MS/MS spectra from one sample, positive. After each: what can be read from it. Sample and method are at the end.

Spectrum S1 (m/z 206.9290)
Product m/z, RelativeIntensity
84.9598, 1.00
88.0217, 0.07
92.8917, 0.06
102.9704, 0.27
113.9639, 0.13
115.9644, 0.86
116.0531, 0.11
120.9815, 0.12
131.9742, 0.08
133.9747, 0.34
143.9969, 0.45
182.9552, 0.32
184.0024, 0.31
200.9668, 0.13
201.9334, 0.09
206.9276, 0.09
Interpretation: Reads as inorganic or metal-containing ion. Elutes at 12.2 min.

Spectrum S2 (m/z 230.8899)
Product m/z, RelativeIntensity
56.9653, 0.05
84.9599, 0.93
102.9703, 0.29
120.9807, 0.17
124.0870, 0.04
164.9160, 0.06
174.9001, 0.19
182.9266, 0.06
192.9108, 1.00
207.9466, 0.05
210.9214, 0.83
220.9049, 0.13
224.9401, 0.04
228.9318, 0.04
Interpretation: Reads as inorganic or metal-containing ion. Elutes at 12.2 min.

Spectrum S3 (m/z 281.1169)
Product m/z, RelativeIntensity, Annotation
54.0046, 0.04, 
57.9905, 0.04, 
84.9595, 0.09, 
107.0490, 0.07, C7H7O+ (C11H10O2 lost)
133.0649, 1.00, C9H9O+ (C9H8O2 lost)
139.0151, 0.06, 
157.0271, 0.05, 
166.1445, 0.05, 
222.0613, 0.05, 
235.9135, 0.05, 
263.1073, 0.13, C18H15O2+ (H2O lost)
281.1177, 0.26, precursor
Interpretation: Ion formula probably C18H17O3+. Another ion of the same compound would help confirm this. Elutes at 12.2 min.

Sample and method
MS platform: Q Exactive
Run details: method: C18 reverse phase, positive ESI, Q Exactive; material: oleic acid; run type: standard
Project: ONR Primary Bile acids
